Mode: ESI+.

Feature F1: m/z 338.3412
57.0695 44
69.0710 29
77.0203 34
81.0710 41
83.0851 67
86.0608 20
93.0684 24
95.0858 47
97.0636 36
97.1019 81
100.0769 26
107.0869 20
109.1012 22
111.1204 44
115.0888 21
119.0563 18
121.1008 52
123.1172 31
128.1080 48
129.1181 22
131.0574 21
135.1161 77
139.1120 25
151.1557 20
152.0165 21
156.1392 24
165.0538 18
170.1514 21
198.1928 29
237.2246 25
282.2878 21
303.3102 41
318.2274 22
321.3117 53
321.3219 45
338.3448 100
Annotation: Ranked ion formulas (unconfirmed): C22H44NO+ (44% of fragment height). The first would be C22H43NO as [M+H]+. Assuming C22H44NO+: main product ions: 156.1392 C9H18NO+, 139.1120 C9H15O+, 135.1161 C10H15+, 123.1172 C9H15+, 121.1008 C9H13+, 109.1012 C8H13+, 97.1019 C7H13+, 95.0858 C7H11+, 86.0608 C4H8NO+, 83.0851 C6H11+, 57.0695 C4H9+. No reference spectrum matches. Observed at 12.2 min.

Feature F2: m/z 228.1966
55.0544 16 C4H7+
67.0546 21 C5H7+
69.0701 10 C5H9+
77.0334 10
79.0534 15 C6H7+
81.0702 27 C6H9+
83.0853 12 C6H11+
85.0683 10
93.0687 9
94.0763 12
95.0476 8
95.0855 100 C7H11+
96.0886 16
97.1008 7 C7H13+
98.0969 14 C6H12N+
102.0887 16
105.0734 12
109.1010 78 C8H13+
110.1024 24
111.0819 20
120.0868 11
121.1018 7 C9H13+
125.0727 9
125.0954 13 C8H13O+
142.0769 10
151.1500 12
156.0926 8
171.1152 12
173.1286 13
173.1366 9
175.1443 19
181.0937 10
181.1026 14
185.1391 15
201.1614 9
209.1378 9
Annotation: Composition C13H26NO2+; not identified further. A better scan would help confirm this. Observed at 12.1 min.
Structure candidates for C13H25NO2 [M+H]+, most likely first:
- 13-aminotridec-8-enoic acid, NCCCCC=CCCCCCCC(=O)O, p=0.28
- other, p=0.72

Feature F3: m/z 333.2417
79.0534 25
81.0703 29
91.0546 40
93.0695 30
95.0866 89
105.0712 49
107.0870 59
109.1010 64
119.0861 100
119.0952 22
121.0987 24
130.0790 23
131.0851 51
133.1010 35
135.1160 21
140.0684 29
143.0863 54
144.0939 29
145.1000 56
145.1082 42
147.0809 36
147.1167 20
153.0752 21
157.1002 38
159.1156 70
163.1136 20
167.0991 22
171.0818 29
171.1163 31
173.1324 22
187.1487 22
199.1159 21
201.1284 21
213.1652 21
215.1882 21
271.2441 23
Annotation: Composition C21H33O3+; not identified further. Observed at 12.2 min.

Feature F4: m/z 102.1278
46.0653 7 C2H8N+
56.0501 1
58.0647 34 C3H8N+
59.0596 12
60.0444 4
60.0632 1
72.0808 6 C4H10N+
74.0958 21 C4H12N+
75.0921 1
75.0982 1
100.0762 2
100.1099 1
102.1280 100 C6H16N+ (precursor)
Annotation: Likely Triethylamine, CCN(CC)CC (C6H15N, [M+H]+). Observed at 12.2 min.
Structure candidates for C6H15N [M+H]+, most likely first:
- Triethylamine, CCN(CC)CC, p=0.82
- other, p=0.18

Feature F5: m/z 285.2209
69.0693 34 C5H9+
81.0694 45 C6H9+
91.0532 36
93.0705 43 C7H9+
95.0856 56 C7H11+
105.0708 89 C8H9+
107.0855 48 C8H11+
109.0998 19
109.1049 19
117.0714 33
119.0859 62 C9H11+
121.1028 18
123.1161 22 C9H15+
131.0856 61 C10H11+
133.1007 25 C10H13+
135.1158 16 C10H15+
141.0686 17
143.0849 33 C11H11+
145.1014 63 C11H13+
147.1169 27 C11H15+
155.0839 19
157.1012 41 C12H13+
159.1184 27
161.1348 16
169.1018 23 C13H13+
170.1001 21
171.1159 26 C13H15+
173.0943 17
175.1471 15 C13H19+
180.0793 100
181.0860 21
185.1332 19 C14H17+
199.1547 16
225.1723 17
269.2209 17
285.2246 40 C20H29O+ (precursor)
Annotation: Composition C20H29O+; not identified further. Observed at 12.2 min.

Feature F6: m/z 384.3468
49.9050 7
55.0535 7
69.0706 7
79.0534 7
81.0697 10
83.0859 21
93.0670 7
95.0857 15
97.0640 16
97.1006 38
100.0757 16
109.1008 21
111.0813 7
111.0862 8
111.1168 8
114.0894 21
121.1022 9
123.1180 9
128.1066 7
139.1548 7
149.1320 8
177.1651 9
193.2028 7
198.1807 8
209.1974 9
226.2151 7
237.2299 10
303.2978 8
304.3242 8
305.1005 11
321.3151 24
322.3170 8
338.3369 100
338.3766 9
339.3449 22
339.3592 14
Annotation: Likely formula C23H45NO3 ([M+H]+, ion C23H46NO3+). Observed at 12.3 min.

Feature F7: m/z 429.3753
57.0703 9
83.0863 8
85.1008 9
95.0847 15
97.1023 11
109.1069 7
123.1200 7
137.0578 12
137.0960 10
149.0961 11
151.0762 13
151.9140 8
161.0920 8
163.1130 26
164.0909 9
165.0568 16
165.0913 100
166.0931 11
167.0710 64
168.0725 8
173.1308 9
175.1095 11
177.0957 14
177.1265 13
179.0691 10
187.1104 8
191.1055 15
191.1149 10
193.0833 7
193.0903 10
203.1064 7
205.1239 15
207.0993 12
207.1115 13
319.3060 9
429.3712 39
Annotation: Fragments with one fitting formula: 167.0710 C9H11O3+, 161.0920 C6H13N2O3+, 151.0762 C9H11O2+, 149.0961 C10H13O+, 95.0847 C7H11+, 85.1008 C6H13+, 83.0863 C6H11+, 57.0703 C4H9+. No formula scored well. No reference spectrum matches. Observed at 12.1 min.

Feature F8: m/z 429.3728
57.0704 4 C4H9+
85.1011 3
95.0860 3
107.0858 1
109.0998 2
119.0845 1
121.0999 2
133.0992 2
135.0802 2
136.0878 2
137.0953 6 C9H13O+
139.0748 1
149.0959 5 C10H13O+
163.1115 10 C11H15O+
164.0839 10 C10H12O2+•
165.0907 100 C10H13O2+
166.0940 11
173.0979 2
175.1124 2
177.0903 10 C11H13O2+
177.1276 2
187.1144 2
191.1093 10
192.1099 2
201.1306 3
205.1239 11
206.1290 2
215.1439 2
215.1514 2
219.1368 4 C14H19O2+
219.1496 3
233.1582 2
247.1673 2
303.2294 2
317.2544 2
429.3725 21 C29H49O2+ (precursor)
Annotation: Likely formula C29H48O2 ([M+H]+, ion C29H49O2+). Observed at 12.3 min.
Structure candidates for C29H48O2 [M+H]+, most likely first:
- C=C(C)CCCC(C)CCCC(C)CCCC1(C)CCc2c(C)c(O)c(C)c(C)c2O1, p=0.30
- C=C(C)C(CCC(C)CCCC(C)C)CCC1(C)CCc2c(C)c(O)c(C)c(C)c2O1, p=0.03
- other, p=0.67

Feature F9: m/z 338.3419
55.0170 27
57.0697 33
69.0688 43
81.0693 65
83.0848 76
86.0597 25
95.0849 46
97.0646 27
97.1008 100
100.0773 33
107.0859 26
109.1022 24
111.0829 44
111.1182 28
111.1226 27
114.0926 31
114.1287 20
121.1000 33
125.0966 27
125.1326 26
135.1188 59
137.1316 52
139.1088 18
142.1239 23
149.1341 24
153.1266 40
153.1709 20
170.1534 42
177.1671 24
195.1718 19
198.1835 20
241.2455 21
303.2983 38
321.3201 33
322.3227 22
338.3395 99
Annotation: Probably FA 22:1 amide, C22H43NO, as [M+H]+. Observed at 12.2 min.

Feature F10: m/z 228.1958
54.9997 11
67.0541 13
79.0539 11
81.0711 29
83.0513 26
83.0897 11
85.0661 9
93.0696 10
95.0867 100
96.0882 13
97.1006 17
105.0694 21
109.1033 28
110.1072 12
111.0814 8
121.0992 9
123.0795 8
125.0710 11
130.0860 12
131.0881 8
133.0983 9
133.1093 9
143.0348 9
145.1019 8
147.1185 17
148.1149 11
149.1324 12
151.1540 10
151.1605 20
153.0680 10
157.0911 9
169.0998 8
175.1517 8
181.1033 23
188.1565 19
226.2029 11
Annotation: Tentative composition C13H26NO2+. Much of the strong signal is not assigned to this ion. Observed at 12.1 min.

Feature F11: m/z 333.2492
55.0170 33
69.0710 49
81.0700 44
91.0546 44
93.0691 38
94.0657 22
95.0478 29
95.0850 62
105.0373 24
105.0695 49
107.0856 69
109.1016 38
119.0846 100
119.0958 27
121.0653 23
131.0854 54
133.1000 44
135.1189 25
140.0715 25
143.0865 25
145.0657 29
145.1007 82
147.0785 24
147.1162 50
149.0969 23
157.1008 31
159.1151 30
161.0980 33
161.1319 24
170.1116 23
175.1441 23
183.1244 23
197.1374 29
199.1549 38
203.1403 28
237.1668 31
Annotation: Fragments with one fitting formula: 131.0854 C10H11+, 121.0653 C8H9O+, 119.0846 C9H11+, 109.1016 C8H13+, 107.0856 C8H11+, 105.0695 C8H9+, 95.0850 C7H11+, 94.0657 C6H8N+, 93.0691 C7H9+, 91.0546 C7H7+, 81.0700 C6H9+, 55.0170 C3H3O+. Often a marker: 91.0546 (benzyl or tropylium); isomers are possible. No formula scored well. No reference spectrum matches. Observed at 12.1 min.

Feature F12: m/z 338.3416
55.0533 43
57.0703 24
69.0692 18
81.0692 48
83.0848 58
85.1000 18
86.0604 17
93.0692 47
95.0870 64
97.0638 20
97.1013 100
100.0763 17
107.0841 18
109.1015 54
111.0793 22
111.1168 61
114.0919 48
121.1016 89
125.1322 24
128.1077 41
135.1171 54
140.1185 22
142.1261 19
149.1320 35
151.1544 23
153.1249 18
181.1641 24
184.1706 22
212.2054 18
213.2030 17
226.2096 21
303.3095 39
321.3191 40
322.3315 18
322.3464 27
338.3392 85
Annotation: Fragments with one fitting formula: 135.1171 C10H15+, 128.1077 C7H14NO+, 125.1322 C9H17+, 121.1016 C9H13+, 114.0919 C6H12NO+, 111.1168 C8H15+, 109.1015 C8H13+, 100.0763 C5H10NO+, 97.1013 C7H13+, 93.0692 C7H9+, 86.0604 C4H8NO+, 83.0848 C6H11+, 81.0692 C6H9+, 69.0692 C5H9+, 57.0703 C4H9+, 55.0533 C4H7+. No formula scored well. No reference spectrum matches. Observed at 12.1 min.

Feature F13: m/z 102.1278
45.0274 1
45.0670 2
46.0651 13 C2H8N+
47.0724 2
58.0281 1
58.0652 31 C3H8N+
59.0015 1
59.0595 6
63.9348 1
66.0148 1
72.0129 1
72.0392 2
72.0804 5 C4H10N+
73.0830 1
74.0961 25 C4H12N+
75.1014 1
80.0841 1
85.0263 1
89.0600 1
98.9478 1
102.1273 100 C6H16N+ (precursor)
Annotation: Tentative composition C6H16N+. The call may need more than this one scan. Observed at 12.2 min.
Structure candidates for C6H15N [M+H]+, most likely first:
- Triethylamine, CCN(CC)CC, p=0.52
- other, p=0.48

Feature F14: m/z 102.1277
45.9354 1
46.0650 11 C2H8N+
51.0218 1
53.9956 1
58.0647 41 C3H8N+
59.0599 9
60.0443 2
60.9172 1
72.0789 6
73.0870 2
74.0107 1
74.0959 15 C4H12N+
74.9573 2
75.0959 2
100.0787 1
102.1273 100 C6H16N+ (precursor)
Annotation: [M+H]+ of C6H15N; best candidate, uncertain: Triethylamine, CCN(CC)CC. The call may need more than this one scan. Observed at 12.4 min.
Structure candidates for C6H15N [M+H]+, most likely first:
- Triethylamine, CCN(CC)CC, p=0.56
- other, p=0.44

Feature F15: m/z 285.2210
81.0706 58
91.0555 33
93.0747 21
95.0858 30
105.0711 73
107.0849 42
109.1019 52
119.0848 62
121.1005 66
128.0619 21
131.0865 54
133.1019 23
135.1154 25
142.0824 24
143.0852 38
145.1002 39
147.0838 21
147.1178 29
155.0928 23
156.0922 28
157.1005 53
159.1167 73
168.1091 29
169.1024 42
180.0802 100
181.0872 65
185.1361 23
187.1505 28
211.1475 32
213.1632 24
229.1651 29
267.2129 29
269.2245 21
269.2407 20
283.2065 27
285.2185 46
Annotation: Composition C20H29O+; not identified further. Observed at 12.2 min.

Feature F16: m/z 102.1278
46.0660 7 C2H8N+
58.0647 39 C3H8N+
58.9781 1
59.0607 17
59.0692 3
60.0450 1
60.0577 1
72.0799 7 C4H10N+
73.0899 1
74.0970 24 C4H12N+
90.9164 1
100.0518 1
102.1277 100 C6H16N+ (precursor)
Annotation: Likely Triethylamine, CCN(CC)CC (C6H15N, [M+H]+). Observed at 12.2 min.
Structure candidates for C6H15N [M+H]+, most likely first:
- Triethylamine, CCN(CC)CC, p=0.82
- other, p=0.18

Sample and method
Organism or sample type: Dictyotales
MS platform: UHPLC-ESI-MS qTof
Preparation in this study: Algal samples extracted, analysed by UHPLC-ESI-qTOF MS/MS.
Study design: Metabolomic profiles of a worldwide collection of brown algae of the order Dictyotales were acquired to link chemistry to phylogeny and environment. Runs are individual algal specimens plus methanol blanks.
Study: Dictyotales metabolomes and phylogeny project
